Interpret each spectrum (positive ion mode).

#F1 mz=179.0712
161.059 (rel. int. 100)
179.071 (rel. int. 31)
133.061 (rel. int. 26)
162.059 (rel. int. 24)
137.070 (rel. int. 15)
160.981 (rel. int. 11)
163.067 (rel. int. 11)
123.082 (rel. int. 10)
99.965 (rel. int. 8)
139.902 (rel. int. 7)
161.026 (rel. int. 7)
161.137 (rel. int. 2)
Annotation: Ion C10H11O3+, likely [M+H]+ of C10H10O3; structure open. Elutes at 7.4 min.
Ranked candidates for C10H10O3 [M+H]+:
- 8% 3-Methoxycinnamic acid, COc1cccc(C=CC(=O)O)c1
- 4% 5-(3-hydroxyphenyl)oxolan-2-one, O=C1CCC(c2cccc(O)c2)O1
- 3% 4-Methoxycinnamic acid, COc1ccc(C=CC(=O)O)cc1
- 85% something else
Peak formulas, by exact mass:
- 161.059 C10H9O2+
- 179.071 C10H11O3+ precursor

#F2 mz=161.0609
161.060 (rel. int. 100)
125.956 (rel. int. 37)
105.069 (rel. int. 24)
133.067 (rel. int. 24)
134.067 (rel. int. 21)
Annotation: Composition C10H9O2+; not identified further. Elutes at 7.5 min.

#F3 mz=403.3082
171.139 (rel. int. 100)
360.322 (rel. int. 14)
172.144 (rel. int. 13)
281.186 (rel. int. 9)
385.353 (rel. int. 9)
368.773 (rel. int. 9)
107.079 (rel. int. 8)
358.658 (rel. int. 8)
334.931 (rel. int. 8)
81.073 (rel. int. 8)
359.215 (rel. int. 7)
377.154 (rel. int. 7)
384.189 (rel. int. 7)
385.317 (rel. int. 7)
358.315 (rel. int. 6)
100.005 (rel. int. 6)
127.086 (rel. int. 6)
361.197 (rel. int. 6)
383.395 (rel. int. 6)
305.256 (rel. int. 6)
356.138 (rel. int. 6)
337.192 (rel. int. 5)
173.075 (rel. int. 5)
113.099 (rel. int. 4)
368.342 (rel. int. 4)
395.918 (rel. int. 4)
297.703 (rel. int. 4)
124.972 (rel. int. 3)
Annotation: [M+H]+ of C22H42O6; a weak lead is Triethylene glycol bis(2-ethylhexanoate), CCCCC(CC)C(=O)OCCOCCOCCOC(=O)C(CC)CCCC or something close to it. Elutes at 7.5 min.
Ranked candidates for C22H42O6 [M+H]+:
- 14% Triethylene glycol bis(2-ethylhexanoate), CCCCC(CC)C(=O)OCCOCCOCCOC(=O)C(CC)CCCC
- 86% something else
Peak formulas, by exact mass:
- 171.139 C10H19O2+

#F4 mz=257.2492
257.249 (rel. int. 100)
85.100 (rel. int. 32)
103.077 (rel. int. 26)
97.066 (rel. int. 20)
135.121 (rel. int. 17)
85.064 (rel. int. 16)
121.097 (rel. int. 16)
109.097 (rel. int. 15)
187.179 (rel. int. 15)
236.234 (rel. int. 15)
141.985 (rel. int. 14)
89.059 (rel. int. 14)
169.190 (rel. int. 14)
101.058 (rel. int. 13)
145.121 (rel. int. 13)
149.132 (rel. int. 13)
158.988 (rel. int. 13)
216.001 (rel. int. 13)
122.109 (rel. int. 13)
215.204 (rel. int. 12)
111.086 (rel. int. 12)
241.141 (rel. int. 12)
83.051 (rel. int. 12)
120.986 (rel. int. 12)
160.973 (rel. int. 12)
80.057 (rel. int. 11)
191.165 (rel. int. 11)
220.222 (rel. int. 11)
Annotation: Composition C16H33O2+; not identified further. Much of the strong signal is not assigned to this ion. Elutes at 7.7 min.

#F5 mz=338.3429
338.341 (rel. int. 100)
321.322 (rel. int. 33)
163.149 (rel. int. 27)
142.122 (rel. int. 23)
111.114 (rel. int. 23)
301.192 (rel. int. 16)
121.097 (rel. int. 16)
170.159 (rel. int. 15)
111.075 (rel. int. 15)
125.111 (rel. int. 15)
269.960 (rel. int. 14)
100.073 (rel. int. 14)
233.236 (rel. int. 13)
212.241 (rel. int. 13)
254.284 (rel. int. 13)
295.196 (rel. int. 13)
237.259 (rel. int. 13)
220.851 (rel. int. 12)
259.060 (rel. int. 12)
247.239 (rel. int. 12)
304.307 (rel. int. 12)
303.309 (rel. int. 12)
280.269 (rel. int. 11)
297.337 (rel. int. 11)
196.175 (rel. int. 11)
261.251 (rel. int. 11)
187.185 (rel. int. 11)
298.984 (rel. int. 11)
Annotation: Best ion formula, uncertain: C22H44NO+. A better scan would help confirm this. Much of the strong signal is not assigned to this ion. Elutes at 7.8 min.

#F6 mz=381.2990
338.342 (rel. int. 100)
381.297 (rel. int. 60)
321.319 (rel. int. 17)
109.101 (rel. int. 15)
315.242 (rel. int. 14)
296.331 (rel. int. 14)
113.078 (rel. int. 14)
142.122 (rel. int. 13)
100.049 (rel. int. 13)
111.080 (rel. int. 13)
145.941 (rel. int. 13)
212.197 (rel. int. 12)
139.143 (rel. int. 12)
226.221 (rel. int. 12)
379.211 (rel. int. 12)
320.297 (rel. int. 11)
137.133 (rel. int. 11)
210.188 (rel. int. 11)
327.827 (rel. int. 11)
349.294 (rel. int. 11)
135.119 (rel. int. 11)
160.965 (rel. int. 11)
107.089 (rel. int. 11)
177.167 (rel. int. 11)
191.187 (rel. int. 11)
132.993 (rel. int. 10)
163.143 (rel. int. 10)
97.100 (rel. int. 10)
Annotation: Small ions: 137.133 C10H17+, 109.101 C8H13+. Elutes at 8.0 min.

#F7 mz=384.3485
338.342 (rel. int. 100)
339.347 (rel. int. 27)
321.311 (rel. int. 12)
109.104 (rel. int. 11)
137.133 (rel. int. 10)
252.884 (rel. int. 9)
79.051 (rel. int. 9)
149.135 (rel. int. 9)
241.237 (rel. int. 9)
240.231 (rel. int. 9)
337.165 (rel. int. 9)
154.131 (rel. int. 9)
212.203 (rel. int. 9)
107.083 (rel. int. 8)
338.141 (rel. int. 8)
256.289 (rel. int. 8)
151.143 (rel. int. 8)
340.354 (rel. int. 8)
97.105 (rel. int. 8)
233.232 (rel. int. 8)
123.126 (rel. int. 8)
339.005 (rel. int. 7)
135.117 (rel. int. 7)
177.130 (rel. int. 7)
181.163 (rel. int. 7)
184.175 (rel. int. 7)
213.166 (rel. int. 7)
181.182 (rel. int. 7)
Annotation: Best ion formula, uncertain: C23H46NO3+. Elutes at 8.1 min.
Peak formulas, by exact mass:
- 135.117 C10H15+
- 137.133 C10H17+
- 240.231 C15H30NO+
- 338.342 C22H44NO+

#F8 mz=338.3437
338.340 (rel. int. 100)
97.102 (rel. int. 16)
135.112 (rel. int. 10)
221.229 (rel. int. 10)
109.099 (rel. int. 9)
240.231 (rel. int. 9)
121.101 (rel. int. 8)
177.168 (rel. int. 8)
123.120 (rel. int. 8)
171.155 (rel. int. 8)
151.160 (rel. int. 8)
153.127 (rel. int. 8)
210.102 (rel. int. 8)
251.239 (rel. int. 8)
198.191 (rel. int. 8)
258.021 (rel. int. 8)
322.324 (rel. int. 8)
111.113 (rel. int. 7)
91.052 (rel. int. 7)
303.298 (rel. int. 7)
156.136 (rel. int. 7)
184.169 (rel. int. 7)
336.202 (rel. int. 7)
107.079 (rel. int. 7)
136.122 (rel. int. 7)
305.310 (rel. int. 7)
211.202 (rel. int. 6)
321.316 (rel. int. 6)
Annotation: Probably FA 22:1 amide, C22H43NO, as [M+H]+. Elutes at 8.6 min.

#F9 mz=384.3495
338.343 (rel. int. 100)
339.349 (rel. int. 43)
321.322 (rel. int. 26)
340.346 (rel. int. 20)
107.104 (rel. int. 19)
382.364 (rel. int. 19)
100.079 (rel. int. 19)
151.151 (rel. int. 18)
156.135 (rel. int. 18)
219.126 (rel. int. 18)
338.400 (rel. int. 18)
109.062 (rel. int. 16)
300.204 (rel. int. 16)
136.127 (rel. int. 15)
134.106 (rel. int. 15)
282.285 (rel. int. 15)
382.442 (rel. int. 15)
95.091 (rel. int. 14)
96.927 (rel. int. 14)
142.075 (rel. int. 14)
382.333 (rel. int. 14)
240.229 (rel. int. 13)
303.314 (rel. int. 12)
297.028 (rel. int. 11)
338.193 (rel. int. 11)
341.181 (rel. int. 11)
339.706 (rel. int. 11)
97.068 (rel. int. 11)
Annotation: Composition C23H46NO3+; not identified further. Much of the strong signal is not assigned to this ion. Elutes at 8.7 min.

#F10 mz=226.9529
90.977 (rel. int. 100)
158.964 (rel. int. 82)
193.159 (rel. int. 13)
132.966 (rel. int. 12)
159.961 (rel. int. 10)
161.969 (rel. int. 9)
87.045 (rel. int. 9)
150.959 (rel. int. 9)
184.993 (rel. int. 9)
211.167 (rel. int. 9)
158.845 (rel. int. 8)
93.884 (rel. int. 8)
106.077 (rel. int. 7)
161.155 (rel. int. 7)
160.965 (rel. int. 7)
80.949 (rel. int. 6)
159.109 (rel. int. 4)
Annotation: Reads as inorganic or metal-containing ion. Elutes at 8.9 min.

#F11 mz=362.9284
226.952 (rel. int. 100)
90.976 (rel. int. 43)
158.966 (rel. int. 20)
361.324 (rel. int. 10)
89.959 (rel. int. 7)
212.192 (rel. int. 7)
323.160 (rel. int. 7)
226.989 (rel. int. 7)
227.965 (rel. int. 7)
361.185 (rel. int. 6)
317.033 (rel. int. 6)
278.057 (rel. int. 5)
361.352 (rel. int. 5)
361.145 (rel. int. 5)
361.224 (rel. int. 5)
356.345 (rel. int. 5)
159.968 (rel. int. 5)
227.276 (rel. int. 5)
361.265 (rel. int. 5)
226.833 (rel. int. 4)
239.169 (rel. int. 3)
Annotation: Reads as inorganic or metal-containing ion. Elutes at 9.2 min.

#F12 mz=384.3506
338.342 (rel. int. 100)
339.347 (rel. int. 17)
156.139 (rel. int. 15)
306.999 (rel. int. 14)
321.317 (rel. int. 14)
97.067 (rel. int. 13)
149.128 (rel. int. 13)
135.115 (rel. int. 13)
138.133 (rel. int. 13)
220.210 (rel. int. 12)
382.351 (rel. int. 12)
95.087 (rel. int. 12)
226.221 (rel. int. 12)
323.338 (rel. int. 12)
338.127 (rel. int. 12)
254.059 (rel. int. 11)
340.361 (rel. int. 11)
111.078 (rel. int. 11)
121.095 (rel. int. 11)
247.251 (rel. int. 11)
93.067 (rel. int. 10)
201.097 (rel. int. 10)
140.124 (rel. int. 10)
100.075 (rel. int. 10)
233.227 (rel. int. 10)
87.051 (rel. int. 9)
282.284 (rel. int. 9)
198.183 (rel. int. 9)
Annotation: Composition C23H46NO3+; not identified further. Elutes at 9.3 min.

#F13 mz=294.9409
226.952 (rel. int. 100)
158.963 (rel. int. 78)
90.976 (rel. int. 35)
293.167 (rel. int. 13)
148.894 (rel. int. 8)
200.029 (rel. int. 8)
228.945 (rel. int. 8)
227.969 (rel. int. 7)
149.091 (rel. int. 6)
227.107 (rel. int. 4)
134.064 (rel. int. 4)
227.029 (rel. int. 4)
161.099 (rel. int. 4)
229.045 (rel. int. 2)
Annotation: Probably not a sample metabolite as such: salt cluster ion, C4O4F6Na3+. Elutes at 9.4 min.

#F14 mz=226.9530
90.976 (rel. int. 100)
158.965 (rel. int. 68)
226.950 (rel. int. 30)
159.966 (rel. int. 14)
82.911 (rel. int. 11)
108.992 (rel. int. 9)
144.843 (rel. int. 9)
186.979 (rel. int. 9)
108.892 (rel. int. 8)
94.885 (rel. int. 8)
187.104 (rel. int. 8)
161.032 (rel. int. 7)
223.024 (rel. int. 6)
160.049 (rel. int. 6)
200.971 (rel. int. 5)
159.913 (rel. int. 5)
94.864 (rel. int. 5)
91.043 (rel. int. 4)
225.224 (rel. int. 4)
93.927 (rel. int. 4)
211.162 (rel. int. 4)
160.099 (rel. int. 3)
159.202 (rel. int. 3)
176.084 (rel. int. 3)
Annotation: Reads as inorganic or metal-containing ion. Elutes at 9.5 min.

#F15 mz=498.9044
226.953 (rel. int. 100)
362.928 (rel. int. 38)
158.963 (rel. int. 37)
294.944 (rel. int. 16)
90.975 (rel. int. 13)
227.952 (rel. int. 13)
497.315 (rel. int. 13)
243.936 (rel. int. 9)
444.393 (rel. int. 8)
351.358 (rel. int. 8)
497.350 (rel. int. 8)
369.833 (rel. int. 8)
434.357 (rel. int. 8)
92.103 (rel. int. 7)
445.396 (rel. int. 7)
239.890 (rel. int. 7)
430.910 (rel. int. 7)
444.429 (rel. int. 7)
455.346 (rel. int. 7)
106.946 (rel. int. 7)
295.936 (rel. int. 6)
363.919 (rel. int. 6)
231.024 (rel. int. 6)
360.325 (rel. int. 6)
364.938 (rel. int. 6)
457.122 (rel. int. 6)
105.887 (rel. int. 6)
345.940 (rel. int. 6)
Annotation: Reads as inorganic or metal-containing ion. A better scan would help confirm this. Elutes at 9.6 min.

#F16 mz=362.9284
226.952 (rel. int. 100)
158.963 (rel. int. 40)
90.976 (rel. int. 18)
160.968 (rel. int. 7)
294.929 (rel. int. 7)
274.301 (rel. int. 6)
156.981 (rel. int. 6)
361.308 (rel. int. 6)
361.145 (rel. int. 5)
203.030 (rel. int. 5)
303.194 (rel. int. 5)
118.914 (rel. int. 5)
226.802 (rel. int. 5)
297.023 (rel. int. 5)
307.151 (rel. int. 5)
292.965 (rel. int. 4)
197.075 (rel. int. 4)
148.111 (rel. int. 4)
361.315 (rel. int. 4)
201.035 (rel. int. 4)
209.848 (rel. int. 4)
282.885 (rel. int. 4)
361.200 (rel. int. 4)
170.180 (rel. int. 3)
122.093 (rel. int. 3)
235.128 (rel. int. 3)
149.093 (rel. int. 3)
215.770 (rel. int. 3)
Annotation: Reads as inorganic or metal-containing ion. Elutes at 9.7 min.

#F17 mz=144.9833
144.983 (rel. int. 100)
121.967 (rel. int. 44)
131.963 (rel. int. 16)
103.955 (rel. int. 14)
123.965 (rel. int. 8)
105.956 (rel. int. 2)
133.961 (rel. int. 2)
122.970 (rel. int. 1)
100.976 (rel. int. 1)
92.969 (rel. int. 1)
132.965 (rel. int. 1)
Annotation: Reads as inorganic or metal-containing ion. Elutes at 9.9 min.

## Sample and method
Sample origin: Homo sapiens
MS platform: maXis
Sample: material: hand skin swab; clinical group: healthy; method: C18 reverse phase, ESI positive, maXis; extract: ethanol-water (1:1)
Project: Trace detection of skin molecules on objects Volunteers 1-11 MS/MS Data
Keywords: proteomics
Repository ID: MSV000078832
